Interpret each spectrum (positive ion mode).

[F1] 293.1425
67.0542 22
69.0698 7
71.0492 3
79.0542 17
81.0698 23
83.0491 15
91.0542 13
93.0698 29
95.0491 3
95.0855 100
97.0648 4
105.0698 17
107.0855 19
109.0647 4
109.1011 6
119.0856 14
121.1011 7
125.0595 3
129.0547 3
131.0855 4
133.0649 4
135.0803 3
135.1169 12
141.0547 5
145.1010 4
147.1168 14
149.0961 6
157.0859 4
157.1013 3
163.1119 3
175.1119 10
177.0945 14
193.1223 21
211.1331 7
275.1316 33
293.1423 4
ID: Precursor loses H2O to 275.1316. Formula candidates: C13H25O5S+, score 0.89. If right, neutral C13H24O5S, [M+H]+. Assuming C13H25O5S+: assigned ions: 275.1316 C13H23O4S+, 211.1331 C12H19O3+, 193.1223 C12H17O2+, 177.0945 C8H17O2S+, 175.1119 C12H15O+, 149.0961 C10H13O+, 147.1168 C11H15+, 141.0547 C7H9O3+, 135.1169 C10H15+, 121.1011 C9H13+, 119.0856 C9H11+, 109.1011 C8H13+, 107.0855 C8H11+, 105.0698 C8H9+, 95.0855 C7H11+, 93.0698 C7H9+, 91.0542 C7H7+, 83.0491 C5H7O+, 81.0698 C6H9+, 79.0542 C6H7+, 69.0698 C5H9+, 67.0542 C5H7+. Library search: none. Eluted at 3.0 min.

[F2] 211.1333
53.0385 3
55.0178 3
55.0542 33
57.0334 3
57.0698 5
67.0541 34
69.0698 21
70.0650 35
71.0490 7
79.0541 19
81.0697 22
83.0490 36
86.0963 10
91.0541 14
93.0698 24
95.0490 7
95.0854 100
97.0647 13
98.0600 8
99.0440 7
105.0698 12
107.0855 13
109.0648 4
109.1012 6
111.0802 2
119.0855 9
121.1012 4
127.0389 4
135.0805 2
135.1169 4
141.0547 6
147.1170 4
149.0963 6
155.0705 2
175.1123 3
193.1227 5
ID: Low-mass fragments fit 149.0963 C10H13O+, 141.0547 C7H9O3+, 119.0855 C9H11+, 109.1012 C8H13+, 107.0855 C8H11+, 105.0698 C8H9+, 99.0440 C5H7O2+, 97.0647 C6H9O+, 95.0854 C7H11+, 95.0490 C6H7O+, 93.0698 C7H9+, 91.0541 C7H7+, 86.0963 C5H12N+, 83.0490 C5H7O+, 81.0697 C6H9+, 79.0541 C6H7+, 71.0490 C4H7O+, 69.0698 C5H9+, 67.0541 C5H7+, 55.0542 C4H7+. No formula scored well. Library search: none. Eluted at 3.0 min.

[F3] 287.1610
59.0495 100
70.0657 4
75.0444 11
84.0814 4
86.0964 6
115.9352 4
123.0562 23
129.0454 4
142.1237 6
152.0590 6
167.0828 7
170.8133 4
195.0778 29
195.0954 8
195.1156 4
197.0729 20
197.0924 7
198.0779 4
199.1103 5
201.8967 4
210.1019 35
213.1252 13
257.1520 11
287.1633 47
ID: Low-mass fragments fit 86.0964 C5H12N+, 75.0444 C3H7O2+, 59.0495 C3H7O+. No formula scored well. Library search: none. Eluted at 2.9 min.

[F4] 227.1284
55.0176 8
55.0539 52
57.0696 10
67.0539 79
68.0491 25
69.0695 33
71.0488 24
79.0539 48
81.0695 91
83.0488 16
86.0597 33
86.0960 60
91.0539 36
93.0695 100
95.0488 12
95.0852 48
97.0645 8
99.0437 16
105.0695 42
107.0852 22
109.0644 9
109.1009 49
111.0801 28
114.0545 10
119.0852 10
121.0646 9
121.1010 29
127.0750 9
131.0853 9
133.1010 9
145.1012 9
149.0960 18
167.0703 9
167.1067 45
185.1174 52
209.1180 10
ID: Precursor loses C2H2O to 185.1174, C2H4O2 to 167.1067, C5H8O4 to 95.0852, C6H10O4 to 81.0695. Low-mass fragments fit 149.0960 C10H13O+, 133.1010 C10H13+, 127.0750 C7H11O2+, 121.1010 C9H13+, 121.0646 C8H9O+, 119.0852 C9H11+, 111.0801 C7H11O+, 109.1009 C8H13+, 107.0852 C8H11+, 105.0695 C8H9+, 99.0437 C5H7O2+, 95.0852 C7H11+, 93.0695 C7H9+, 91.0539 C7H7+, 86.0960 C5H12N+, 81.0695 C6H9+, 79.0539 C6H7+, 69.0695 C5H9+, 68.0491 C4H6N+, 67.0539 C5H7+, 57.0696 C4H9+, 55.0539 C4H7+, 55.0176 C3H3O+. Commonly read as 91.0539 (benzyl or tropylium), 86.0960 (leucine or isoleucine immonium), though other structures fit. No formula scored well. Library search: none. Eluted at 3.0 min.

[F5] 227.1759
55.0178 5 C3H3O+ (loss of C9H20N2O)
55.0542 19 C4H7+ (loss of C8H16N2O2)
57.0335 2
57.0698 6 C4H9+ (loss of C8H14N2O2)
67.0541 17 C5H7+ (loss of C7H16N2O2)
68.0493 13 C4H6N+ (loss of C8H17NO2)
69.0697 16 C5H9+ (loss of C7H14N2O2)
70.0650 4
71.0490 3
79.0541 9 C6H7+ (loss of C6H16N2O2)
81.0697 17 C6H9+ (loss of C6H14N2O2)
83.0491 3
83.0603 6 C4H7N2+ (loss of C8H16O2)
83.0855 3
86.0599 17 C4H8NO+ (loss of C8H15NO)
86.0963 100 C5H12N+ (loss of C7H11NO2)
91.0541 3
93.0697 12 C7H9+ (loss of C5H14N2O2)
95.0490 3
95.0854 18 C7H11+ (loss of C5H12N2O2)
97.0647 3
97.0760 3
99.0439 3
105.0697 4
107.0855 8 C8H11+ (loss of C4H12N2O2)
109.0645 2
109.1012 7 C8H13+ (loss of C4H10N2O2)
111.0552 3
111.0803 6 C7H11O+ (loss of C5H12N2O)
114.0548 6 C5H8NO2+ (loss of C7H15N)
121.1011 3
143.0338 2
153.1387 2
171.1017 3
209.1541 3
ID: Likely formula C12H22N2O2 ([M+H]+, ion C12H23N2O2+). Class: Carboxylic acids and derivatives. Confidence 0.87. Eluted at 2.9 min.
Candidates for C12H22N2O2 [M+H]+, with the chance of each: Cyclo(L-leucyl-leucyl), CC(C)CC1NC(=O)C(CC(C)C)NC1=O 0.28; Cyclo-(Leu-Ile), CCC(C)C1N=C(O)C(CC(C)C)N=C1O 0.04; other 0.68

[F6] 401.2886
70.0648 100 C4H8N+
71.0488 8 C4H7O+
86.0961 20 C5H12N+
88.0760 3
89.0596 4
98.0599 4
112.0866 28 C5H10N3+
115.0863 9 C5H11N2O+
133.0851 2
140.0815 14 C6H10N3O+
157.1082 25 C6H13N4O+
175.1189 9 C6H15N4O2+
182.1643 3
183.1492 22 C10H19N2O+
208.1443 2
210.1601 10 C11H20N3O+ (loss of C7H17N3O3)
211.1440 5 C11H19N2O2+ (loss of C7H18N4O2)
225.1712 61 C11H21N4O+ (loss of C7H16N2O3)
242.1978 10 C11H24N5O+ (loss of C7H13NO3)
245.1862 4
253.1665 5 C12H21N4O2+ (loss of C6H16N2O2)
270.1932 8 C12H24N5O2+ (loss of C6H13NO2)
271.1773 21
288.2036 32 C12H26N5O3+ (loss of C6H11NO)
384.2622 7
401.2885 49 C18H37N6O4+ precursor
ID: Tentatively Arg-Ile-Ile, CCC(C)C(NC(=O)C(NC(=O)C(N)CCCN=C(N)N)C(C)CC)C(=O)O or a related isomer (C18H36N6O4, [M+H]+). Confidence 0.52. Eluted at 3.0 min.
Candidates for C18H36N6O4 [M+H]+, with the chance of each: Arg-Ile-Ile, CCC(C)C(NC(=O)C(NC(=O)C(N)CCCN=C(N)N)C(C)CC)C(=O)O 0.10; Arg-Leu-Leu, CC(C)CC(NC(=O)C(CC(C)C)NC(=O)C(N)CCCN=C(N)N)C(=O)O 0.05; Arg-Leu-Ile, CCC(C)C(NC(=O)C(CC(C)C)NC(=O)C(N)CCCN=C(N)N)C(=O)O 0.04; other 0.81

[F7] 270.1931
60.0555 5
70.0650 100 C4H8N+
72.0807 3
86.0962 4 C5H12N+ (loss of C7H12N4O2)
97.0757 2
98.0599 9 C5H8NO+ (loss of C7H16N4O)
112.0869 16 C5H10N3+ (loss of C7H14N2O2)
113.0709 4
115.0865 6 C5H11N2O+ (loss of C7H13N3O)
138.1279 9 C9H16N+ (loss of C3H8N4O2)
140.0819 5 C6H10N3O+ (loss of C6H14N2O)
157.1085 33 C6H13N4O+ (loss of C6H11NO)
183.1496 18 C10H19N2O+ (loss of C2H5N3O)
211.1448 3
225.1716 6 C11H21N4O+ (loss of CH3NO)
242.1982 13 C11H24N5O+ (loss of CO)
ID: Tentatively cyclo(L-Leu-Arg), CC(C)CC1NC(=O)C(CCCNC(=N)N)NC1=O or a related isomer (C12H23N5O2, [M+H]+). Class: Carboxylic acids and derivatives. Confidence 0.51. Eluted at 3.0 min.
Candidates for C12H23N5O2 [M+H]+, with the chance of each: cyclo(L-Leu-Arg), CC(C)CC1NC(=O)C(CCCNC(=N)N)NC1=O 0.43; CCC(C)C1NC(=O)C(CCCNC(=N)N)NC1=O (in silico) 0.05; other 0.52

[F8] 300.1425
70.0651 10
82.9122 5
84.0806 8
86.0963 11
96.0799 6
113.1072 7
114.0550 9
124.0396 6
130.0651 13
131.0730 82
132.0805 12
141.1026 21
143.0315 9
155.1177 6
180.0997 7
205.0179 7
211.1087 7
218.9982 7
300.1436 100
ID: Low-mass fragments fit 155.1177 C8H15N2O+, 141.1026 C7H13N2O+, 132.0805 C9H10N+, 130.0651 C9H8N+, 124.0396 C6H6NO2+, 114.0550 C5H8NO2+, 113.1072 C6H13N2+, 86.0963 C5H12N+, 84.0806 C5H10N+, 70.0651 C4H8N+. Commonly read as 130.0651 (indole methylene), though other structures fit. No formula scored well. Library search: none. Eluted at 3.0 min.

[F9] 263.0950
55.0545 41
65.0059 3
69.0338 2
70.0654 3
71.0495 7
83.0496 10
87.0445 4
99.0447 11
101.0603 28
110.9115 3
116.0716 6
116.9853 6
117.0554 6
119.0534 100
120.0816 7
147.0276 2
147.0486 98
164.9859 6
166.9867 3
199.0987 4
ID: Low-mass fragments fit 101.0603 C5H9O2+, 99.0447 C5H7O2+, 83.0496 C5H7O+, 71.0495 C4H7O+, 55.0545 C4H7+. No formula scored well. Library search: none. Eluted at 2.9 min.

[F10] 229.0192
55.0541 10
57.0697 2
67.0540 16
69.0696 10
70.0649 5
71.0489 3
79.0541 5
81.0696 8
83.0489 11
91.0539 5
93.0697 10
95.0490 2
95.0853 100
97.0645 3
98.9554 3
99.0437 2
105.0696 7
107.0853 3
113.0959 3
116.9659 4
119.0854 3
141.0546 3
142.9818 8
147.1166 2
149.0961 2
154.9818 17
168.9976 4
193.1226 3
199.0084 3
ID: Formula candidates: C11H11Cl2O+, score 0.10. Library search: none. Eluted at 3.0 min.

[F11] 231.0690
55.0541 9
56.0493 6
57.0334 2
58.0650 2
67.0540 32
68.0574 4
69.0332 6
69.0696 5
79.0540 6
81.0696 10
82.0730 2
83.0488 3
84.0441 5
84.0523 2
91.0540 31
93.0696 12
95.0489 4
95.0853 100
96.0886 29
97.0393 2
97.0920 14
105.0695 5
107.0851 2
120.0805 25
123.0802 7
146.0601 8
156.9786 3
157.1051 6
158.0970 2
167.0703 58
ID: Low-mass fragments fit 123.0802 C8H11O+, 105.0695 C8H9+, 95.0853 C7H11+, 93.0696 C7H9+, 91.0540 C7H7+, 81.0696 C6H9+, 79.0540 C6H7+, 69.0696 C5H9+, 69.0332 C4H5O+, 67.0540 C5H7+, 55.0541 C4H7+. Commonly read as 91.0540 (benzyl or tropylium), though other structures fit. Formula candidates: C10H15O4S+, score 0.48. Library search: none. Eluted at 3.0 min.

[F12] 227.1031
55.0178 4
55.0542 14 C4H7+ (loss of C6H8N2O4)
55.9343 12
57.0699 4 C4H9+ (loss of C6H6N2O4)
67.0541 14 C5H7+ (loss of C5H8N2O4)
68.0494 11 C4H6N+ (loss of C6H9NO4)
69.0698 15 C5H9+ (loss of C5H6N2O4)
70.0651 4
71.0490 3
72.9370 3
79.0541 6 C6H7+ (loss of C4H8N2O4)
80.0495 4
81.0698 12 C6H9+ (loss of C4H6N2O4)
83.0490 3
83.0603 7 C4H7N2+ (loss of C6H8O4)
83.0853 3
86.0600 16 C4H8NO+ (loss of C6H7NO3)
86.0963 100 C5H12N+ (loss of C5H3NO4)
90.9476 4
91.0541 3
93.0698 9 C7H9+ (loss of C3H6N2O4)
95.0604 3
95.0855 15 C7H11+ (loss of C3H4N2O4)
97.0759 2
105.0699 2
107.0855 6 C8H11+ (loss of C2H4N2O4)
109.1012 5 C8H13+ (loss of C2H2N2O4)
111.0553 29 C5H7N2O+ (loss of C5H8O3)
111.0804 5 C7H11O+ (loss of C3H4N2O3)
114.0552 5 C5H8NO2+ (loss of C5H7NO2)
137.1076 5 C8H13N2+ (loss of C2H2O4)
142.9793 4
149.1077 13 C9H13N2+ (loss of CH2O4)
163.1234 9
191.1185 8
209.1293 4
ID: Tentative composition C10H15N2O4+. Another ion of the same compound would help confirm this. Confidence 0.57. Eluted at 2.9 min.

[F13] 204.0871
53.0385 4 C4H5+ (loss of C4H9NO5)
55.0178 3
55.0541 4
56.0494 5 C3H6N+ (loss of C5H8O5)
58.0650 6 C3H8N+ (loss of C5H6O5)
60.0444 5 C2H6NO+ (loss of C6H8O4)
61.0283 6 C2H5O2+ (loss of C6H9NO3)
69.0334 11 C4H5O+ (loss of C4H9NO4)
70.0649 3
73.0647 3
80.0494 4
81.0333 6 C5H5O+ (loss of C3H9NO4)
83.0490 6 C5H7O+ (loss of C3H7NO4)
84.0443 100 C4H6NO+ (loss of C4H8O4)
85.0648 2
86.0599 38 C4H8NO+ (loss of C4H6O4)
96.0443 22 C5H6NO+ (loss of C3H8O4)
97.0281 6 C5H5O2+ (loss of C3H9NO3)
98.0600 12 C5H8NO+ (loss of C3H6O4)
109.0282 4 C6H5O2+ (loss of C2H9NO3)
126.0549 35 C6H8NO2+ (loss of C2H6O3)
127.0395 2
130.0500 5 C5H8NO3+ (loss of C3H6O2)
138.0551 53 C7H8NO2+ (loss of CH6O3)
144.0656 14 C6H10NO3+ (loss of C2H4O2)
189.1156 2
ID: Tentatively N-acetylglucosamine, CC(=O)NC1C(O)OC(CO)C(O)C1O or a related isomer (C8H15NO6, [M+H-H2O]+). Class: Organooxygen compounds. Confidence 0.69. Eluted at 3.0 min.
Candidates, with the chance of each: N-acetylglucosamine, CC(=O)NC1C(O)OC(CO)C(O)C1O as [M+H-H2O]+ 0.13; N-Acetyl-D-Mannosamine, CC(=O)NC(C=O)C(O)C(O)C(O)CO as [M+H-H2O]+ 0.12; CC(=O)NC1C2OCC(O2)C(O)C1O as [M+H]+ 0.10; CC(=O)NC1C(O)C(O)OC(CO)C1O as [M+H-H2O]+ 0.04; other 0.61

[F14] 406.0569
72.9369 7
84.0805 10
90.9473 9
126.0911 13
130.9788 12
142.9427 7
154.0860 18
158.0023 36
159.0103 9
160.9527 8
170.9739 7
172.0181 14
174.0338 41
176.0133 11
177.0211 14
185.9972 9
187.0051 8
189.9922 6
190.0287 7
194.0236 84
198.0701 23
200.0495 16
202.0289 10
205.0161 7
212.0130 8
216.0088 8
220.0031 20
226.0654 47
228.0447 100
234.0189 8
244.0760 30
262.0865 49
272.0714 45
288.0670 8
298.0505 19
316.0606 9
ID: Low-mass fragments fit 154.0860 C8H12NO2+, 126.0911 C7H12NO+, 84.0805 C5H10N+. No formula scored well. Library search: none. Eluted at 2.9 min.

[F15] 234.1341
55.0179 3
56.0495 9 C3H6N+ (loss of C7H14O5)
57.0335 3
57.0699 8 C4H9+ (loss of C6H11NO5)
59.0491 5 C3H7O+ (loss of C7H13NO4)
67.0542 7 C5H7+ (loss of C5H13NO5)
69.0334 7 C4H5O+ (loss of C6H15NO4)
69.0699 3
70.0287 4
72.0443 20 C3H6NO+ (loss of C7H14O4)
73.0284 3
81.0334 3
84.0444 9 C4H6NO+ (loss of C6H14O4)
85.0283 5 C4H5O2+ (loss of C6H15NO3)
85.0648 9 C5H9O+ (loss of C5H11NO4)
87.0440 8 C4H7O2+ (loss of C6H13NO3)
88.0393 13 C3H6NO2+ (loss of C7H14O3)
90.0550 16 C3H8NO2+ (loss of C7H12O3)
95.0491 3
96.0444 5 C5H6NO+ (loss of C5H14O4)
97.0285 8 C5H5O2+ (loss of C5H15NO3)
98.0237 3
99.0442 3
104.0706 100 C4H10NO2+ (loss of C6H10O3)
108.0444 3
116.0343 4 C4H6NO3+ (loss of C6H14O2)
116.0707 6 C5H10NO2+ (loss of C5H10O3)
124.0758 9 C7H10NO+ (loss of C3H10O4)
130.0501 4
144.0657 6 C6H10NO3+ (loss of C4H10O2)
156.0659 4
168.0659 8 C8H10NO3+ (loss of C2H10O2)
174.0755 3
184.0973 3
202.1080 2
216.1236 2
ID: Tentatively Methyl pantothenate, COC(=O)CCNC(=O)C(O)C(C)(C)CO or a related isomer (C10H19NO5, [M+H]+). Class: Carboxylic acids and derivatives. Confidence 0.51. Eluted at 3.0 min.
Candidates for C10H19NO5 [M+H]+, with the chance of each: Methyl pantothenate, COC(=O)CCNC(=O)C(O)C(C)(C)CO 0.43; other 0.57

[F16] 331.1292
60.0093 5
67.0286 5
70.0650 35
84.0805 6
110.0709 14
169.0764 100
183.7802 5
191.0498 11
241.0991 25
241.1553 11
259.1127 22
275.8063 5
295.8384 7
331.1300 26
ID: Precursor loses C6H10O5 to 169.0764. Low-mass fragments fit 110.0709 C5H8N3+, 84.0805 C5H10N+, 70.0650 C4H8N+. Commonly read as 70.0650 (proline immonium), though other structures fit. No formula scored well. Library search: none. Eluted at 2.9 min.

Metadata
Species: Streptomyces coelicolor
Mass spectrometer: Orbitrap ID-X
Method: Orbitrap ID-X LC-MS/MS
Extract: butanol
Data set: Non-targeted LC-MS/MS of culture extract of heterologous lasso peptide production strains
